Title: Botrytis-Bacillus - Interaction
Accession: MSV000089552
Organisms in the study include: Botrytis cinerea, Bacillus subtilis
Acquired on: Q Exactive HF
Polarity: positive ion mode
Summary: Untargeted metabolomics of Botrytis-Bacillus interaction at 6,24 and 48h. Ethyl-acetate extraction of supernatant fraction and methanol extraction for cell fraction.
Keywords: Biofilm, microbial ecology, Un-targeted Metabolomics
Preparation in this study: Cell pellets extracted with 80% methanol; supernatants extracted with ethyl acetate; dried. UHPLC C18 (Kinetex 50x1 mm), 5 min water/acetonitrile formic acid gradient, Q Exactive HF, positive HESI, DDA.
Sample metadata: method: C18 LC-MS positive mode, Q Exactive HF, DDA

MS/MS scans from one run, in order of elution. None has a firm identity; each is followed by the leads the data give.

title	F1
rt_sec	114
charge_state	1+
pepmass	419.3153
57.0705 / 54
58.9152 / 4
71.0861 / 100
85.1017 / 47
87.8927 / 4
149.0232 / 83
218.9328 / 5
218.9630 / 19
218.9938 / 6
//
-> C26H43O4+; most likely C26H42O4 as [M+H]+. No structure assigned. Class: Benzene and substituted derivatives. Estimated probability 0.97.
Candidates for C26H42O4 [M+H]+, with the chance of each: Diisononyl phthalate, CC(C)CCCCCCOC(=O)c1ccccc1C(=O)OCCCCCCC(C)C 0.30; Bis(3,5,5-trimethylhexyl) phthalate, CC(CCOC(=O)c1ccccc1C(=O)OCCC(C)CC(C)(C)C)CC(C)(C)C 0.05; bis(2,4-dimethylheptyl) benzene-1,2-dicarboxylate, CCCC(C)CC(C)COC(=O)c1ccccc1C(=O)OCC(C)CC(C)CCC 0.03; something else 0.62
Fragment ions: m/z 57.0705 C4H9+; m/z 71.0861 C5H11+; m/z 85.1017 C6H13+; m/z 149.0232 C8H5O3+

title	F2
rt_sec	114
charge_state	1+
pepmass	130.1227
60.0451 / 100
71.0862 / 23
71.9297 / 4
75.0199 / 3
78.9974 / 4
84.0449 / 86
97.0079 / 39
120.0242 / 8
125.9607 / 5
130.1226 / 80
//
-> C7H16NO+; most likely C7H15NO as [M+H]+. No structure assigned.

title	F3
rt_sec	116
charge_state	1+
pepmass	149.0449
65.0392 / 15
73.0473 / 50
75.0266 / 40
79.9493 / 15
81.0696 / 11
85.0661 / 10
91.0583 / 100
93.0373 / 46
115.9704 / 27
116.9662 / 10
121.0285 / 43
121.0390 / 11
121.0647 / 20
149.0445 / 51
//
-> Formula: undetermined. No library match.

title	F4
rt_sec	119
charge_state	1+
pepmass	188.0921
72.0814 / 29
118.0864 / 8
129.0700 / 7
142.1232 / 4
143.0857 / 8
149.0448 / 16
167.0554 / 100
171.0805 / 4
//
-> Likely siloxane background ion. Estimated probability 0.95.

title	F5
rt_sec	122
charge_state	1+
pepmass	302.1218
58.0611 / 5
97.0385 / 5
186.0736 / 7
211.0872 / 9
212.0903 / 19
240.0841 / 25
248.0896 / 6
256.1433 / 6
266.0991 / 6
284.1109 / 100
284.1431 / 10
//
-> Ion formula probably C16H17N2O4+. The selected precursor is its M+1 isotope peak.

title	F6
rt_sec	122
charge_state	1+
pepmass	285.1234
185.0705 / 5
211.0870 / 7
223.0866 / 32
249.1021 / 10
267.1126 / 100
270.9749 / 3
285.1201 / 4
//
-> Tentatively Fusarindole D, O=C(CCC(O)CO)c1nccc2c1[nH]c1ccccc12 or a related isomer (C16H16N2O3, [M+H]+). Class: Harmala alkaloids. Estimated probability 0.51.
Candidates for C16H16N2O3 [M+H]+, with the chance of each: Fusarindole D, O=C(CCC(O)CO)c1nccc2c1[nH]c1ccccc12 0.31; Fusarindole E, O=C(c1nccc2c1[nH]c1ccccc12)C(O)CCCO 0.08; CC(O)C(O)CC(=O)c1nccc2c1[nH]c1ccccc12 (in silico) 0.03; something else 0.58
Fragment ions: m/z 185.0705 C11H9N2O+; m/z 211.0870 C13H11N2O+ loss of C3H6O2; m/z 223.0866 C14H11N2O+ loss of C2H6O2; m/z 249.1021 C16H13N2O+ loss of 2 H2O; m/z 267.1126 C16H15N2O2+ loss of H2O

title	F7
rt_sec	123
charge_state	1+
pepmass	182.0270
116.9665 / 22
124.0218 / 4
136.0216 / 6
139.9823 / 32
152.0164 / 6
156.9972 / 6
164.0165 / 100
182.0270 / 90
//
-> C8H8NO2S+; most likely C8H7NO2S as [M+H]+. No structure assigned. Estimated probability 0.89.
Candidates for C8H7NO2S [M+H]+, with the chance of each: OCc1ccc(-c2nccs2)o1 (in silico) 0.21; something else 0.79
Fragment ions: m/z 136.0216 C7H6NS+ loss of CH2O2; m/z 152.0164 C7H6NOS+ loss of CH2O; m/z 164.0165 C8H6NOS+ loss of H2O; m/z 182.0270 C8H8NO2S+ precursor

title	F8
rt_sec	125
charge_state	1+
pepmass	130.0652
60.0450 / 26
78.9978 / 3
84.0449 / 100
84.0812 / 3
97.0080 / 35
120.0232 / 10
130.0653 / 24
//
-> Ion formula probably C9H8N+. A better scan would help confirm this. Much of the strong signal is not assigned to this ion.

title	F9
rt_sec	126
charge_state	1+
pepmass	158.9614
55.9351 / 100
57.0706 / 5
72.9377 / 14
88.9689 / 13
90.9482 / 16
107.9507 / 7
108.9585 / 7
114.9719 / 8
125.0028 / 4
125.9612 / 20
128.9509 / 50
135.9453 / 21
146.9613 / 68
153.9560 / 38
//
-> Likely inorganic or metal-containing ion. Estimated probability 0.80.

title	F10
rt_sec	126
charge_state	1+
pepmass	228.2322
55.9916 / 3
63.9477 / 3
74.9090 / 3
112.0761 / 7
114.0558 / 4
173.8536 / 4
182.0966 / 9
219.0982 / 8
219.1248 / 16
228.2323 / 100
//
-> Ion formula probably C14H30NO+. A better scan would help confirm this.

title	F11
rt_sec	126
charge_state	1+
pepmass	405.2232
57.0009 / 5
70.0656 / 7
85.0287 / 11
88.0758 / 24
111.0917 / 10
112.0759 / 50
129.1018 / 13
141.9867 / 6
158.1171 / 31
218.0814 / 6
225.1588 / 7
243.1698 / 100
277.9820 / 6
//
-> Neutral losses: C6H10O5 to 243.1698. Tentative formulas, best first: C18H33N2O8+ (81% of fragment height). If C18H33N2O8+: fragments: 243.1698 C12H23N2O3+, 218.0814 C12H12NO3+, 158.1171 C8H16NO2+, 129.1018 C6H13N2O+, 112.0759 C6H10NO+, 111.0917 C6H11N2+, 88.0758 C4H10NO+, 85.0287 C4H5O2+, 70.0656 C4H8N+. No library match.

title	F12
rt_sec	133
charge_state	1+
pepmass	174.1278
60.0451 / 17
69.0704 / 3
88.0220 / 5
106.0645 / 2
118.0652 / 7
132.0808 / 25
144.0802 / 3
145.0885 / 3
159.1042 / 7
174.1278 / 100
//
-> [M+H]+ of C12H15N, probably 2,2,4-Trimethyl-1,2-dihydroquinoline, CC1=CC(C)(C)Nc2ccccc21. Class: Quinolines and derivatives. Estimated probability 0.83.
Candidates for C12H15N [M+H]+, with the chance of each: 2,2,4-Trimethyl-1,2-dihydroquinoline, CC1=CC(C)(C)Nc2ccccc21 0.83; something else 0.17
Fragment ions: m/z 69.0704 C5H9+; m/z 106.0645 C7H8N+ loss of C5H8; m/z 118.0652 C8H8N+ loss of C4H8; m/z 132.0808 C9H10N+ loss of C3H6; m/z 144.0802 C10H10N+ loss of C2H6; m/z 145.0885 C10H11N+•; m/z 159.1042 C11H13N+•; m/z 174.1278 C12H16N+ precursor

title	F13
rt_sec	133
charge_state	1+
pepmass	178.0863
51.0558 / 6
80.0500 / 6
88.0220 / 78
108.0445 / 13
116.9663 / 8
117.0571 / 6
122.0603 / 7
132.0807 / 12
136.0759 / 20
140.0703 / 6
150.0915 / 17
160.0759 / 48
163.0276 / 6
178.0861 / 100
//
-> Ion formula C10H12NO2+; adduct and structure open. Estimated probability 0.99.
Fragment ions: m/z 80.0500 C5H6N+ loss of C5H6O2; m/z 108.0445 C6H6NO+ loss of C4H6O; m/z 122.0603 C7H8NO+ loss of C3H4O; m/z 132.0807 C9H10N+ loss of CH2O2; m/z 136.0759 C8H10NO+ loss of C2H2O; m/z 140.0703 C7H10NO2+ loss of C3H2; m/z 150.0915 C9H12NO+ loss of CO; m/z 160.0759 C10H10NO+ loss of H2O; m/z 178.0861 C10H12NO2+ precursor

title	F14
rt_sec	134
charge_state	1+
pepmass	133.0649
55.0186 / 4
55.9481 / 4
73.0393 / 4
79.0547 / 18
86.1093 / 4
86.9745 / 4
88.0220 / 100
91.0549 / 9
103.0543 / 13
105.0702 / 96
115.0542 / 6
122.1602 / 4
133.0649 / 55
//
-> Ion formula C9H9O+; adduct and structure open. Estimated probability 1.00.
Fragment ions: m/z 55.0186 C3H3O+ loss of C6H6; m/z 79.0547 C6H7+ loss of C3H2O; m/z 91.0549 C7H7+ loss of C2H2O; m/z 103.0543 C8H7+ loss of CH2O; m/z 105.0702 C8H9+ loss of CO; m/z 115.0542 C9H7+ loss of H2O; m/z 133.0649 C9H9O+ precursor

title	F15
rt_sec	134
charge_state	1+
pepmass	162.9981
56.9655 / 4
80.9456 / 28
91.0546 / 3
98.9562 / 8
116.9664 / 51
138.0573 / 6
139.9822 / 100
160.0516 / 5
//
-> Likely inorganic or metal-containing ion. Estimated probability 0.80.

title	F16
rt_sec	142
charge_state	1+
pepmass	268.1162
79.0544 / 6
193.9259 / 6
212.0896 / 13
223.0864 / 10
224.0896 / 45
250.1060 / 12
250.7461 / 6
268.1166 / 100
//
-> Ion formula probably C16H15N2O2+. The selected precursor is its M+1 isotope peak.

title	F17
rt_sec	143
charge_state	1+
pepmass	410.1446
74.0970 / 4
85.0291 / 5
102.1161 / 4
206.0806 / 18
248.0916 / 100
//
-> C19H24NO9+; most likely C19H23NO9 as [M+H]+. No structure assigned. Estimated probability 0.88.
Fragment ions: m/z 85.0291 C4H5O2+; m/z 206.0806 C11H12NO3+; m/z 248.0916 C13H14NO4+

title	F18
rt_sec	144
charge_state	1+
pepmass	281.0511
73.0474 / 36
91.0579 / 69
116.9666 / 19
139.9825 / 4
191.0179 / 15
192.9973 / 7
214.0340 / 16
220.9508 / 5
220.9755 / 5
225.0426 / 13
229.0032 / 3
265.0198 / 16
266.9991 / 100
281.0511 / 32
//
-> Likely siloxane background ion. Estimated probability 0.95.

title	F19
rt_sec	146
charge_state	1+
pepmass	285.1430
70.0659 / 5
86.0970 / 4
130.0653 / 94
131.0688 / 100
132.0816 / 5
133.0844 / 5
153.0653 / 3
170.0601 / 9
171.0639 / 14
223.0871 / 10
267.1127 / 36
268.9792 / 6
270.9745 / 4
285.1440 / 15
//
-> C16H18N3O2+; most likely C16H17N3O2 as [M+H]+. No structure assigned. The selected precursor is its M+1 isotope peak. Estimated probability 0.91.

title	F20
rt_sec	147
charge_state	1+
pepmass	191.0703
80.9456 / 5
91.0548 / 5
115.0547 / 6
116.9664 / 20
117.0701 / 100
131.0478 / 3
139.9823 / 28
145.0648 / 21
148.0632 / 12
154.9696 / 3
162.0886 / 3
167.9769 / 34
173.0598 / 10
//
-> Ion formula C11H11O3+; adduct and structure open. A better scan would help confirm this. Estimated probability 0.98.
Fragment ions: m/z 91.0548 C7H7+; m/z 115.0547 C9H7+ loss of C2H4O3; m/z 117.0701 C9H9+ loss of C2H2O3; m/z 145.0648 C10H9O+ loss of CH2O2; m/z 173.0598 C11H9O2+ loss of H2O

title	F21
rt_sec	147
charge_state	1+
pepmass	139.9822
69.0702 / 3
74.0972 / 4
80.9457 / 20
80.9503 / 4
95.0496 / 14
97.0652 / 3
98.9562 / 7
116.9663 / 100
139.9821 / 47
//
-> Likely inorganic or metal-containing ion. Estimated probability 0.80.

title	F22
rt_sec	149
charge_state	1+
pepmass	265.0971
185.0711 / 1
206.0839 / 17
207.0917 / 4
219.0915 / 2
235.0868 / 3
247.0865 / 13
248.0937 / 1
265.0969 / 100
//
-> [M+H]+ of C16H12N2O2, probably Perlolyrine, OCc1ccc(-c2nccc3c2[nH]c2ccccc23)o1. Estimated probability 0.73.
Candidates for C16H12N2O2 [M+H]+, with the chance of each: Perlolyrine, OCc1ccc(-c2nccc3c2[nH]c2ccccc23)o1 0.73; something else 0.27
Fragment ions: m/z 185.0711 C11H9N2O+ loss of C5H4O; m/z 206.0839 C14H10N2+•; m/z 207.0917 C14H11N2+ loss of C2H2O2; m/z 219.0915 C15H11N2+ loss of CH2O2; m/z 235.0868 C15H11N2O+ loss of CH2O; m/z 247.0865 C16H11N2O+ loss of H2O; m/z 265.0969 C16H13N2O2+ precursor

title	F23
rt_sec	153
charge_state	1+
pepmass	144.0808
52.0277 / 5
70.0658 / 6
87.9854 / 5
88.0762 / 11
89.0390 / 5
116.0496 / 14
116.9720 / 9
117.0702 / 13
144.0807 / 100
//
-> Ion formula C10H10N+; adduct and structure open.

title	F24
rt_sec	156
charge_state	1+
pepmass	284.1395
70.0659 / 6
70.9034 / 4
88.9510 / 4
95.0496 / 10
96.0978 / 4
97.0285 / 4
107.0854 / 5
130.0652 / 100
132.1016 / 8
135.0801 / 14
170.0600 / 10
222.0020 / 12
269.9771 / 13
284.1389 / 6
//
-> Tentatively cyclo(L-Trp-L-Pro), O=C1NC(Cc2c[nH]c3ccccc23)C(=O)N2CCCC12 or a related isomer (C16H17N3O2, [M+H]+). Estimated probability 0.57.
Candidates for C16H17N3O2 [M+H]+, with the chance of each: cyclo(L-Trp-L-Pro), O=C1NC(Cc2c[nH]c3ccccc23)C(=O)N2CCCC12 0.33; something else 0.67
Fragment ions: m/z 70.0659 C4H8N+; m/z 95.0496 C6H7O+; m/z 97.0285 C5H5O2+; m/z 107.0854 C8H11+; m/z 130.0652 C9H8N+; m/z 135.0801 C9H11O+; m/z 170.0600 C11H8NO+; m/z 284.1389 C16H18N3O2+ precursor

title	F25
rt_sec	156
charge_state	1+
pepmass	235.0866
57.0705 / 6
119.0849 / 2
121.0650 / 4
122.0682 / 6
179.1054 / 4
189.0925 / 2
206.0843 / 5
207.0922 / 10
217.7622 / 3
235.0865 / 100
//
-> Ion formula probably C15H11N2O+.

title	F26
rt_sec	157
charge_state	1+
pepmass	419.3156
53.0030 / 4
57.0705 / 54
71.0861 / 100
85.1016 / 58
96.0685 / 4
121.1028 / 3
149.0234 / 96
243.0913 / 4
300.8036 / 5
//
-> C26H43O4+; most likely C26H42O4 as [M+H]+. No structure assigned. Estimated probability 0.98.
Candidates for C26H42O4 [M+H]+, with the chance of each: Diisononyl phthalate, CC(C)CCCCCCOC(=O)c1ccccc1C(=O)OCCCCCCC(C)C 0.30; Bis(3,5,5-trimethylhexyl) phthalate, CC(CCOC(=O)c1ccccc1C(=O)OCCC(C)CC(C)(C)C)CC(C)(C)C 0.05; bis(2,4-dimethylheptyl) benzene-1,2-dicarboxylate, CCCC(C)CC(C)COC(=O)c1ccccc1C(=O)OCC(C)CC(C)CCC 0.03; something else 0.62
Fragment ions: m/z 57.0705 C4H9+; m/z 71.0861 C5H11+; m/z 85.1016 C6H13+; m/z 149.0234 C8H5O3+

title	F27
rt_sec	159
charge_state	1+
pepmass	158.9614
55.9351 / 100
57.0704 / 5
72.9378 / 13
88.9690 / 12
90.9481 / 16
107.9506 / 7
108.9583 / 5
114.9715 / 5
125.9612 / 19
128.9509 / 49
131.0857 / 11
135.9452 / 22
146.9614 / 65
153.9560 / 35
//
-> Likely inorganic or metal-containing ion. Estimated probability 0.80.

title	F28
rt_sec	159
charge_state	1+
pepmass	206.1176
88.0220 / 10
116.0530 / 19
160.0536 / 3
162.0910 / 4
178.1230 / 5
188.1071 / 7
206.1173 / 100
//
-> Ion formula C12H16NO2+; adduct and structure open. A better scan would help confirm this.

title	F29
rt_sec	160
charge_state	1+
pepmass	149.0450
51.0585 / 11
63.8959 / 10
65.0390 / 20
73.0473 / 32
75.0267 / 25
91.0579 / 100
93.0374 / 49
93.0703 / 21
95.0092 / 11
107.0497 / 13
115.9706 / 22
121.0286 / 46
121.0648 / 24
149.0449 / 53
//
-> Formula: undetermined. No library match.
